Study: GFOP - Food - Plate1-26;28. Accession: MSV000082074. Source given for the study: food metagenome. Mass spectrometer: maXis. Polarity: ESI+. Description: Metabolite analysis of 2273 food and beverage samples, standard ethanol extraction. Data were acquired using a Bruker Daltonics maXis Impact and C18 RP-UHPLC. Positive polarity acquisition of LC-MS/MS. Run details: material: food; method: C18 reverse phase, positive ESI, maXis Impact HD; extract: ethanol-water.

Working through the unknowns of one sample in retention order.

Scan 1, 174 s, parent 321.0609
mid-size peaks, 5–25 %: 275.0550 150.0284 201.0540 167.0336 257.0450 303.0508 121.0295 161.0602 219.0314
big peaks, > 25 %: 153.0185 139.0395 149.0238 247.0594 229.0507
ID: Tentatively Dihydromyricetin, O=C1c2c(O)cc(O)cc2OC(c2cc(O)c(O)c(O)c2)C1O (C15H12O8, [M+H]+). Likely class: Flavonoids. (p = 0.63).
Peak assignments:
  121.0295: C7H5O2+
  139.0395: C7H7O3+ (C8H6O5 lost)
  149.0238: C8H5O3+ (C7H8O5 lost)
  153.0185: C7H5O4+ (C8H8O4 lost)
  161.0602: C10H9O2+ (C5H4O6 lost)
  167.0336: C8H7O4+ (C7H6O4 lost)
  229.0507: C13H9O4+ (C2H4O4 lost)
  247.0594: C13H11O5+ (C2H2O3 lost)
  257.0450: C14H9O5+ (CH2O2 + H2O lost)
  275.0550: C14H11O6+ (CH2O2 lost)
  303.0508: C15H11O7+ (H2O lost)
Candidates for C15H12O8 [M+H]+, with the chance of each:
  0.63 Dihydromyricetin, O=C1c2c(O)cc(O)cc2OC(c2cc(O)c(O)c(O)c2)C1O
  0.15 O=C1C(O)c2c(O)cc(O)cc2OC1c1ccc(O)c(O)c1O
  0.05 O=C1c2c(O)cc(O)cc2OC(c2cc(O)c(O)cc2O)C1O
  0.05 O=C1c2c(O)cc(O)cc2OC(c2c(O)cc(O)cc2O)C1O
  0.12 not listed

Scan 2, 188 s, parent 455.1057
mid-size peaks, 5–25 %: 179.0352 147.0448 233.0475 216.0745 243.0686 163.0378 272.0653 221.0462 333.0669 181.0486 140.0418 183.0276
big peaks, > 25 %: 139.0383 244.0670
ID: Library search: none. Tentative formulas, best first: C18H23N4O6S2+ (score 0.13, explains 96%).

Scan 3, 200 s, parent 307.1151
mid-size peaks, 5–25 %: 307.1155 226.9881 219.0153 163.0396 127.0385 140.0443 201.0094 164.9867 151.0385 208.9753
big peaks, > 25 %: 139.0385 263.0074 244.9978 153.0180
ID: Tentatively Phenylethyl 2-Glucoside, OCC1OC(OCCc2ccccc2)C(O)C(O)C1O or a related isomer (C14H20O6, [M+Na]+). Another ion of the same compound would help confirm this. (p = 0.55).
Peak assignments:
  127.0385: C6H7O3+ (C8H13NaO3 lost)
  139.0385: C7H7O3+ (C7H13NaO3 lost)
  151.0385: C8H7O3+ (C6H13NaO3 lost)
  153.0180: C7H5O4+ (C7H15NaO2 lost)
  163.0396: C9H7O3+ (C5H13NaO3 lost)
  307.1155: C14H20NaO6+ (precursor)
